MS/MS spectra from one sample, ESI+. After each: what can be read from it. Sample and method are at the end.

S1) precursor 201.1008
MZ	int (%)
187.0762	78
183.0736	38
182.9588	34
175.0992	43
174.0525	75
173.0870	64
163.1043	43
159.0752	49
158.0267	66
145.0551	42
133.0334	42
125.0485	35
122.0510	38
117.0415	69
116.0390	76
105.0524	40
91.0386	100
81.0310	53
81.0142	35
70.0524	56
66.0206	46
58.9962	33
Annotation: Best ion formula, uncertain: C12H13N2O+. Another ion of the same compound would help confirm this. RT = 59 s

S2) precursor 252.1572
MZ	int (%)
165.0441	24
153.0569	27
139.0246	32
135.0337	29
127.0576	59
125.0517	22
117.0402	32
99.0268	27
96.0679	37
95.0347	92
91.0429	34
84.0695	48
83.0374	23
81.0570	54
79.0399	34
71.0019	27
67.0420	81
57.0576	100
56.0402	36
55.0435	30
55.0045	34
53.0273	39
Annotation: The ion is C14H22NO3+. This scan alone may not settle the call. Much of the strong signal is not assigned to this ion. RT = 75 s

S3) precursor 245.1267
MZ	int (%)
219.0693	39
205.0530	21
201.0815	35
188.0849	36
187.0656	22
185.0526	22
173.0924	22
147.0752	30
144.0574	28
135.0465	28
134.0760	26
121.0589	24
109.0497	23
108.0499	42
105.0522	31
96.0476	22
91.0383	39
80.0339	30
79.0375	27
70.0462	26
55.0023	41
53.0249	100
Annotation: Best ion formula, uncertain: C14H17N2O2+. This scan alone may not settle the call. Much of the strong signal is not assigned to this ion. RT = 93 s

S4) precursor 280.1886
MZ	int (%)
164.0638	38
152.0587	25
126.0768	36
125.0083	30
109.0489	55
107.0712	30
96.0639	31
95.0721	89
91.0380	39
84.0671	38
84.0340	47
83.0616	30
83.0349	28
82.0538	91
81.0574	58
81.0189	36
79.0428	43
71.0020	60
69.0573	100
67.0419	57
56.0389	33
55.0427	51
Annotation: The ion is C16H26NO3+. This scan alone may not settle the call. Much of the strong signal is not assigned to this ion. RT = 94 s

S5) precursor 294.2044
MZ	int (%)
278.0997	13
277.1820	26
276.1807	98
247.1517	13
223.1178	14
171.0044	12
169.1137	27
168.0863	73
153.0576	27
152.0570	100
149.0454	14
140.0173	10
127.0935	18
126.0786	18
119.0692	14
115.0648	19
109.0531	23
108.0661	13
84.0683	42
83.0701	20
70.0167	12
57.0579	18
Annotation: Best ion formula, uncertain: C17H28NO3+. This scan alone may not settle the call. Much of the strong signal is not assigned to this ion. RT = 104 s

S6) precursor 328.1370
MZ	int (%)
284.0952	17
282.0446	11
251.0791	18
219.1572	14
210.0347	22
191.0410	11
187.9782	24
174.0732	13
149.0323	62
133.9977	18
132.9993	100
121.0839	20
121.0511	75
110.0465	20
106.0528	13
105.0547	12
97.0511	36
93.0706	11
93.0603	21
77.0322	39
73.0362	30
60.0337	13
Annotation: By mass alone: 121.0839 C5H13O3+, 93.0706 C7H9+. RT = 116 s

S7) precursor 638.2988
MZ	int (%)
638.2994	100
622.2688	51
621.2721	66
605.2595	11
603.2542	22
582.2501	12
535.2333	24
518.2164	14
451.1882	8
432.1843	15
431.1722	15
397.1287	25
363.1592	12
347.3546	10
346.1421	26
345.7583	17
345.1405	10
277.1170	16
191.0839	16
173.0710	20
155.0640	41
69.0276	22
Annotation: The ion is C28H48NO15+. Class: Carboxylic acids and derivatives. This scan alone may not settle the call. (p = 0.95). RT = 118 s.
Peaks: 191.0839: C15H11+ | 346.1421: C22H20NO3+ | 397.1287: C15H25O12+ | 431.1722: C16H31O13+ | 432.1843: C19H30NO10+ | 535.2333: C24H39O13+ | 621.2721: C28H45O15+ | 622.2688: C27H44NO15+ | 638.2994: C28H48NO15+ precursor

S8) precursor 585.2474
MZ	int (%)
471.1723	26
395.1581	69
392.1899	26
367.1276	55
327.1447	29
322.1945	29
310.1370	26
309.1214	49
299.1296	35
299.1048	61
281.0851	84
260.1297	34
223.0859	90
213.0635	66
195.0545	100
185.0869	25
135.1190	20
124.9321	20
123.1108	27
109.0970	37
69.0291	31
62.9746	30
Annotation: The ion is C26H42NaO13+. This scan alone may not settle the call. RT = 121 s

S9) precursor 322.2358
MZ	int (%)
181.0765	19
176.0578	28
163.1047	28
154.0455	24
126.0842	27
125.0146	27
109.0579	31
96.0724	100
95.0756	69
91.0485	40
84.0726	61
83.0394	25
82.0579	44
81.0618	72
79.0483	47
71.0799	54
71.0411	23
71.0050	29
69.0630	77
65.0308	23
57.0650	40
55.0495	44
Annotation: The ion is C19H32NO3+. This scan alone may not settle the call. Much of the strong signal is not assigned to this ion. RT = 123 s

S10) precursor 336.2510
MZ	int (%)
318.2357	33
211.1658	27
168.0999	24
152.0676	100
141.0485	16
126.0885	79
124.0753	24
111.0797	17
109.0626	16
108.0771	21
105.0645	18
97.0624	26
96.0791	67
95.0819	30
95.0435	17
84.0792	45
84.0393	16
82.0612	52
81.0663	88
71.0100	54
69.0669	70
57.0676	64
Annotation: The ion is C20H34NO3+. This scan alone may not settle the call. Much of the strong signal is not assigned to this ion. RT = 127 s

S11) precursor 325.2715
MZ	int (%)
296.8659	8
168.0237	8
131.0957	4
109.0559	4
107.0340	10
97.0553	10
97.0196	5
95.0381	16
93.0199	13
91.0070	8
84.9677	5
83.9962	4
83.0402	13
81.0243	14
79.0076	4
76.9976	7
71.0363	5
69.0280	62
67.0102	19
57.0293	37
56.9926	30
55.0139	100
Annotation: The ion is C20H37O3+. This scan alone may not settle the call. Much of the strong signal is not assigned to this ion. RT = 132 s

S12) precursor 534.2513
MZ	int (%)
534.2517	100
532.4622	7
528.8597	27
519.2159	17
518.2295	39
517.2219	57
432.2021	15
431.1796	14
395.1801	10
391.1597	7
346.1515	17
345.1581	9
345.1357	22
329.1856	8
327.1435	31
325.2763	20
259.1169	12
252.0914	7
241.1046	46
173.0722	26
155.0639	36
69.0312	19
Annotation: The ion is C24H40NO12+. This scan alone may not settle the call. (p = 0.95). RT = 135 s.
Peaks: 241.1046: C12H17O5+ | 259.1169: C12H19O6+ | 327.1435: C16H23O7+ | 345.1357: C12H25O11+ | 346.1515: C15H24NO8+ | 391.1597: C17H27O10+ | 517.2219: C24H37O12+ | 534.2517: C24H40NO12+ precursor

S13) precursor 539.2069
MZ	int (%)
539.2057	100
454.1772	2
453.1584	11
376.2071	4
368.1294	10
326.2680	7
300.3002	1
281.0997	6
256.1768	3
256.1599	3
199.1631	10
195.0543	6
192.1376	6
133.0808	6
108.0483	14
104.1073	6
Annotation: The ion is C24H36NaO12+. This scan alone may not settle the call. RT = 135 s

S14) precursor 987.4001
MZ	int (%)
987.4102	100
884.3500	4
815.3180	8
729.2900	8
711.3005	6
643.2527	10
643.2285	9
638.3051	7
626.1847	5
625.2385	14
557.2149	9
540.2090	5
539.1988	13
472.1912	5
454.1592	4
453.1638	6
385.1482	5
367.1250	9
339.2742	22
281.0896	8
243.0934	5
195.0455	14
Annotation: C44H68NaO23+; most likely C44H68O23 as [M+Na]+. No structure assigned. This scan alone may not settle the call. (p = 0.90). RT = 136 s.
Candidates for C44H68O23 [M+Na]+, with the chance of each: CC(O)CC(=O)OC(C)CC(=O)OC(C)CC(=O)OC(C)CC(=O)OC(C)CC(=O)OC(C)CC(=O)OC(C)CC(=O)OC(C)CC(=O)OC(C)CC(=O)OC(C)CC(=O)OC(C)CC(=O)O (in silico): 0.18 | not listed: 0.82
Peaks: 367.1250: C14H23O11+ | 557.2149: C24H38NaO13+ | 625.2385: C28H42NaO14+ | 987.4102: C44H68NaO23+ precursor

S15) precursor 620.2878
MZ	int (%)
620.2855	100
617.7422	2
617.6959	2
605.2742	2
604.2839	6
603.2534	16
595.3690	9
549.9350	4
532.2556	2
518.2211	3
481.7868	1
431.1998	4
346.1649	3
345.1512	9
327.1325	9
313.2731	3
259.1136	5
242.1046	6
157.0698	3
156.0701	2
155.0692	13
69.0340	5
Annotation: Best ion formula, uncertain: C28H46NO14+. This scan alone may not settle the call. RT = 140 s

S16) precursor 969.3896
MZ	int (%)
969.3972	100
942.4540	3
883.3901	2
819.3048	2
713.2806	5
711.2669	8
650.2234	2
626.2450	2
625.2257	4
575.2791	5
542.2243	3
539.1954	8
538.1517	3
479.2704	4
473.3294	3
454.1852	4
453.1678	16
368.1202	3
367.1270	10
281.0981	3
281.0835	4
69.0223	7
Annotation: C44H66NaO22+; most likely C44H66O22 as [M+Na]+. No structure assigned. This scan alone may not settle the call. (p = 0.78). RT = 156 s.
Candidates for C44H66O22 [M+Na]+, with the chance of each: CC1CC(=O)OC(C)CC(=O)OC(C)CC(=O)OC(C)CC(=O)OC(C)CC(=O)OC(C)CC(=O)OC(C)CC(=O)OC(C)CC(=O)OC(C)CC(=O)OC(C)CC(=O)OC(C)CC(=O)O1 (in silico): 0.13 | not listed: 0.87
Peaks: 281.0981: C12H18NaO6+ | 473.3294: C29H45O5+ | 819.3048: C38H52NaO18+ | 883.3901: C41H64NaO19+ | 969.3972: C44H66NaO22+ precursor

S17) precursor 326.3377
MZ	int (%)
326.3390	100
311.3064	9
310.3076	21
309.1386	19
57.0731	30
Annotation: Best ion formula, uncertain: C21H44NO+. This scan alone may not settle the call. RT = 192 s

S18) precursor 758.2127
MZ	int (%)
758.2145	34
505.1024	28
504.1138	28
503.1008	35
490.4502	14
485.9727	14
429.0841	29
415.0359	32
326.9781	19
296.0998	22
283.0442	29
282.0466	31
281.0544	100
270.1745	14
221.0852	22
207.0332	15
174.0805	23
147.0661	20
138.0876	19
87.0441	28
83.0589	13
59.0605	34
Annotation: Likely siloxane background ion. This scan alone may not settle the call. (p = 0.90). RT = 219 s

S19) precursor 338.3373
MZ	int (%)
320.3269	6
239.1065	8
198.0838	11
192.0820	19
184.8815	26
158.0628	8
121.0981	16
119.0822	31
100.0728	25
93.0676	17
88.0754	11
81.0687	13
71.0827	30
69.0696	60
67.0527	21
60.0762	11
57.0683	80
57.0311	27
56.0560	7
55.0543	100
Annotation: C22H44NO+; most likely C22H43NO as [M+H]+. No structure assigned. Class: Fatty Acyls. This scan alone may not settle the call. (p = 0.91). RT = 225 s.
Peaks: 55.0543: C4H7+ | 57.0683: C4H9+ | 67.0527: C5H7+ | 69.0696: C5H9+ | 81.0687: C6H9+ | 88.0754: C4H10NO+ | 320.3269: C22H42N+

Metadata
Organism: Antarctic bacteria
MS platform: Agilent QTOF
Preparation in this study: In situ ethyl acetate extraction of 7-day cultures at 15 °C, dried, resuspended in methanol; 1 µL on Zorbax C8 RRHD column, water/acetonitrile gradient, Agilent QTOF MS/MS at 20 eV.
Sample: treatment: untreated control; medium: IMA
Project: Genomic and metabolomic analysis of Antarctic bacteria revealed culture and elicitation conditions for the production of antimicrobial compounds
Tags: Metabolome, Antarctic, Bacteria
